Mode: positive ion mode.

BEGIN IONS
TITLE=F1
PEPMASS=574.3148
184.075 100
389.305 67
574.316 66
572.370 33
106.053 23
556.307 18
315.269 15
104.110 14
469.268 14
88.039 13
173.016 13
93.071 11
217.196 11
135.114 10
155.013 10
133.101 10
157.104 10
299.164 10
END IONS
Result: Tentative composition C28H49NO9P+. Eluted at 4.4 min.
Peaks: 574.316: C28H49NO9P+ precursor; 556.307: C28H47NO8P+ (loss of H2O); 389.305: C25H41O3+; 315.269: C22H35O+; 217.196: C16H25+; 184.075: C5H15NO4P+; 133.101: C10H13+; 93.071: C7H9+; 88.039: C3H6NO2+

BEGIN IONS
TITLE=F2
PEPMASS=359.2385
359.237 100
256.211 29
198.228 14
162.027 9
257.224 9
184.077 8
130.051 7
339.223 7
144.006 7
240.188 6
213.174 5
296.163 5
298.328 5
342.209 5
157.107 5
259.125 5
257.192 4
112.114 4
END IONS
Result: Small ions: 130.051 C5H8NO3+, 112.114 C7H14N+. No confident formula. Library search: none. Eluted at 4.4 min.

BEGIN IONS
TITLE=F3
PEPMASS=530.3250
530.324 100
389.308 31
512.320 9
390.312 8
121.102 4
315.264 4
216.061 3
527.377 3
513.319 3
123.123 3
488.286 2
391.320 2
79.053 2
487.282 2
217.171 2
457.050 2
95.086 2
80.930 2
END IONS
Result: Tentative composition C27H49NO7P+. A better scan would help confirm this. Eluted at 4.4 min.
Peaks: 530.324: C27H49NO7P+ precursor; 487.282: C25H44O7P+ (loss of C2H5N); 391.320: C25H43O3+; 389.308: C25H41O3+; 121.102: C9H13+; 95.086: C7H11+

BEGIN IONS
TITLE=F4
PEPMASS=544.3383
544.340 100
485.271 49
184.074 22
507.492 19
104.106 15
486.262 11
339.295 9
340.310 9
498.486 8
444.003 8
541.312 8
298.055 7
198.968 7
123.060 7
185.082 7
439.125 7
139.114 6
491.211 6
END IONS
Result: Ion formula C26H52NNaO7P+; adduct and structure open. A better scan would help confirm this. Eluted at 4.4 min.

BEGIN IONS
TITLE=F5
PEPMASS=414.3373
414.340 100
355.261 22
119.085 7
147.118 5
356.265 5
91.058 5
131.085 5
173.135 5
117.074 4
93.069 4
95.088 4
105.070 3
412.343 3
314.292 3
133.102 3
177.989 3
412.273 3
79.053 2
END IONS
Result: Tentative composition C27H44NO2+. Eluted at 4.5 min.

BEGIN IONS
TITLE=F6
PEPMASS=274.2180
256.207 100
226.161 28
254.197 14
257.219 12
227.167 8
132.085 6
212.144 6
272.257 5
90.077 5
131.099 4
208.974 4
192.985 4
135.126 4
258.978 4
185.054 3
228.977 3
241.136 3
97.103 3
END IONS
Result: Tentative composition C18H28NO+. A better scan would help confirm this. Eluted at 4.5 min.
Peaks: 256.207: C18H26N+ (loss of H2O); 226.161: C16H20N+ (loss of C2H8O); 212.144: C15H18N+ (loss of C3H10O)

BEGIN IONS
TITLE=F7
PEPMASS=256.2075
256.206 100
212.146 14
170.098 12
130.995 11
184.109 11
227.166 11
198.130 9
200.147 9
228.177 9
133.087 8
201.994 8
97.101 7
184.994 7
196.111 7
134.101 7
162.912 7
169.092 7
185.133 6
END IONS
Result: Tentative composition C18H26N+. Eluted at 4.5 min.

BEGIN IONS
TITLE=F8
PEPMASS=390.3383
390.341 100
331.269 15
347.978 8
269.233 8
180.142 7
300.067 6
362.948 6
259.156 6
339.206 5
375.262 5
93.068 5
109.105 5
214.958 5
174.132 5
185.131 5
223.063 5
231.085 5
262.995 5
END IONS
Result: Tentative composition C25H44NO2+. Eluted at 4.6 min.

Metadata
Organism: Mus musculus
Acquired on: Bruker impact HD (Q-TOF)
Time: embryonic day 17.5
Material: maternal brain
Project: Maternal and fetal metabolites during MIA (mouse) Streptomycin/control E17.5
